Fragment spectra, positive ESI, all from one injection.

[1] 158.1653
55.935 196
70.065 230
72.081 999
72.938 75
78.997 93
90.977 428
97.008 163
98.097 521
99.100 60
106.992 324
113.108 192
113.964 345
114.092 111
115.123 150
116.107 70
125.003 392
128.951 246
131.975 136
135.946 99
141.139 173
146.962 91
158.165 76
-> Ion C8H20N3+, likely [M+H]+ of C8H19N3; structure open. Some main peaks are unassigned, so the spectrum may be mixed. Retention 224 s.

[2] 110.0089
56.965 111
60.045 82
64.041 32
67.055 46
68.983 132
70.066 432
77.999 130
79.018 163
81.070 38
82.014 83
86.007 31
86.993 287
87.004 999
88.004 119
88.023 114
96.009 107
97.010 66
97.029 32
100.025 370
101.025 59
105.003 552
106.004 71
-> Reads as magnesium adduct ion (MgC3H4NO2+). Retention 226 s.

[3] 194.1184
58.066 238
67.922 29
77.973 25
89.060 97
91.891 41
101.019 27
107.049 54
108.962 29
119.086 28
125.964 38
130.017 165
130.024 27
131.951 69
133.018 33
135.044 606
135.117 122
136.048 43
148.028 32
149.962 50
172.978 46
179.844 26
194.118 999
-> Ion formula probably C11H16NO2+. Retention 232 s.
Chance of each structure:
  (3-carboxyphenyl)methyl-trimethylazanium, C[N+](C)(C)Cc1cccc(C(=O)O)c1 as [M]+, p=34%
  (4-carboxyphenyl)methyl-trimethylazanium, C[N+](C)(C)Cc1ccc(C(=O)O)cc1 as [M]+, p=12%
  1,3-Benzodioxolylbutanamine, CCC(N)Cc1ccc2c(c1)OCO2 as [M+H]+, p=5%
  something else, p=49%
Peak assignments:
  194.118 C11H16NO2+ precursor
  135.117 C10H15+ (CHNO2 lost)
  135.044 C8H7O2+ (C3H9N lost)
  119.086 C9H11+ (C2H5NO2 lost)
  107.049 C7H7O+ (C4H9NO lost)
  58.066 C3H8N+

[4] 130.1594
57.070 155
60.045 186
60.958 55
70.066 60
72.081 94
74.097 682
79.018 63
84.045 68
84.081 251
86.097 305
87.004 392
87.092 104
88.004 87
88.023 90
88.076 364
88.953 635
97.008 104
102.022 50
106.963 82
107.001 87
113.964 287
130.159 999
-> Ion formula probably C8H20N+. A better scan would help confirm this. Retention 232 s.

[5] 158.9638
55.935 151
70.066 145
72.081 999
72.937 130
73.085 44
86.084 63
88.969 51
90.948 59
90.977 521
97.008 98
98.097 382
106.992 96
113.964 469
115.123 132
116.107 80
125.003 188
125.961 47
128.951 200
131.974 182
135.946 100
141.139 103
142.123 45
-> Not annotated. Retention 233 s.

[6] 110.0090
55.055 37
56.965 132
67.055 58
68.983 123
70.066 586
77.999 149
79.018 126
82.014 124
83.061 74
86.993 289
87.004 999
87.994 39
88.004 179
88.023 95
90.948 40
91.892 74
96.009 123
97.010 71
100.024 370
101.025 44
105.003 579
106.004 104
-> Reads as magnesium adduct ion (MgC3H4NO2+). Retention 238 s.

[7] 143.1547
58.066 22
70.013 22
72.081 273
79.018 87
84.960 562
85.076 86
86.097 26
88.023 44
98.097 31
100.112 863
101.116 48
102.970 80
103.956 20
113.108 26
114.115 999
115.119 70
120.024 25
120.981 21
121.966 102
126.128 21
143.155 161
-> Ion C8H19N2+, likely [M+H]+ of C8H18N2; structure open. Retention 239 s.
Peak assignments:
  143.155 C8H19N2+ precursor
  100.112 C6H14N+ (C2H5N lost)
  85.076 C4H9N2+ (C4H10 lost)
  72.081 C4H10N+ (C4H9N lost)

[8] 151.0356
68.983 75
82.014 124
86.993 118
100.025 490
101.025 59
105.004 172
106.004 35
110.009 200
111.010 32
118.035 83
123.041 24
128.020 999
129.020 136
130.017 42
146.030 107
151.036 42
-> Reads as magnesium adduct ion (MgC5H7N2O2+). Retention 241 s.

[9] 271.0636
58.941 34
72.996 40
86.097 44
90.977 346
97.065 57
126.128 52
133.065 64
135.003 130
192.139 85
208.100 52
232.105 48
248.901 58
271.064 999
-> Ion formula C15H12ClN2O+; adduct and structure open. A better scan would help confirm this. Retention 241 s.

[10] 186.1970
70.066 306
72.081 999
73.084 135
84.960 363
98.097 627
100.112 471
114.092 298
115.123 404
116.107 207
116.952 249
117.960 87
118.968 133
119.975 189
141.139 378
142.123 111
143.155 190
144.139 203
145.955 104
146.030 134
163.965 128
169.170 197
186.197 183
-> Ion C10H24N3+, likely [M+H]+ of C10H23N3; structure open. Retention 243 s.
Peak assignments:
  186.197 C10H24N3+ precursor
  169.170 C10H21N2+ (NH3 lost)
  143.155 C8H19N2+ (C2H5N lost)
  141.139 C8H17N2+ (C2H7N lost)
  115.123 C6H15N2+ (C4H9N lost)
  100.112 C6H14N+ (C4H10N2 lost)
  98.097 C6H12N+ (C4H12N2 lost)
  72.081 C4H10N+
  70.066 C4H8N+

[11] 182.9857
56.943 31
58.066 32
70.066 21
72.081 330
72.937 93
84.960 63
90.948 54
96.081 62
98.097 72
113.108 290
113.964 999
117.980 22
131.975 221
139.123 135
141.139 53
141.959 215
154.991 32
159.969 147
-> Reads as inorganic or metal-containing ion. Retention 244 s.

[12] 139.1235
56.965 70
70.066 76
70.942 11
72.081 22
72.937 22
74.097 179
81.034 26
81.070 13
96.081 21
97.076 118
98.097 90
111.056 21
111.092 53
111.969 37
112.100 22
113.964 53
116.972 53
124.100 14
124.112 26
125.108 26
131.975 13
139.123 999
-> Ion formula probably C8H15N2+. A better scan would help confirm this. Retention 247 s.
Peak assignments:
  139.123 C8H15N2+ precursor
  125.108 C7H13N2+ (CH2 lost)
  111.092 C6H11N2+ (C2H4 lost)
  98.097 C6H12N+ (C2H3N lost)
  97.076 C5H9N2+ (C3H6 lost)
  96.081 C6H10N+ (C2H5N lost)
  81.070 C6H9+ (C2H6N2 lost)
  74.097 C4H12N+ (C4H3N lost)
  72.081 C4H10N+ (C4H5N lost)
  70.066 C4H8N+ (C4H7N lost)

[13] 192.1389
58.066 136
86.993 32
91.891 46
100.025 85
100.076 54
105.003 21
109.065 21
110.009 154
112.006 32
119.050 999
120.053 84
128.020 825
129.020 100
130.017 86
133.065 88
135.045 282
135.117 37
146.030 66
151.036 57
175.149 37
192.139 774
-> Likely DEET, CCN(CC)C(=O)c1cccc(C)c1 (C12H17NO, [M+H]+). Retention 249 s.

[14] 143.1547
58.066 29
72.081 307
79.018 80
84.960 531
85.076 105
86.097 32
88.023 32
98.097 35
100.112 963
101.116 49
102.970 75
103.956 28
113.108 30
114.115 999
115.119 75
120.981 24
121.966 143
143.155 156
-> Ion C8H19N2+, likely [M+H]+ of C8H18N2; structure open. Retention 249 s.
Peak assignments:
  143.155 C8H19N2+ precursor
  100.112 C6H14N+ (C2H5N lost)
  85.076 C4H9N2+ (C4H10 lost)
  72.081 C4H10N+ (C4H9N lost)

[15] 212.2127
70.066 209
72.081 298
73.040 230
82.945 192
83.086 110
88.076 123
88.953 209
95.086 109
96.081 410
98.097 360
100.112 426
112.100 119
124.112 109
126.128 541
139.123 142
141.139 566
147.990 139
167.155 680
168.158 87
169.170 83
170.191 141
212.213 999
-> Ion formula probably C12H26N3+. Retention 250 s.
Peak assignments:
  212.213 C12H26N3+ precursor
  170.191 C11H24N+ (CH2N2 lost)
  169.170 C10H21N2+ (C2H5N lost)
  167.155 C10H19N2+ (C2H7N lost)
  141.139 C8H17N2+ (C4H9N lost)
  139.123 C8H15N2+ (C4H11N lost)
  126.128 C8H16N+ (C4H10N2 lost)
  124.112 C8H14N+ (C4H12N2 lost)
  100.112 C6H14N+
  98.097 C6H12N+
  96.081 C6H10N+
  95.086 C7H11+
  83.086 C6H11+
  72.081 C4H10N+
  70.066 C4H8N+

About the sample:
Species: Homo sapiens
Instrument: Q Exactive
Material: serum
Dataset: U19 T1000 Serum Untargeted Metabolomics
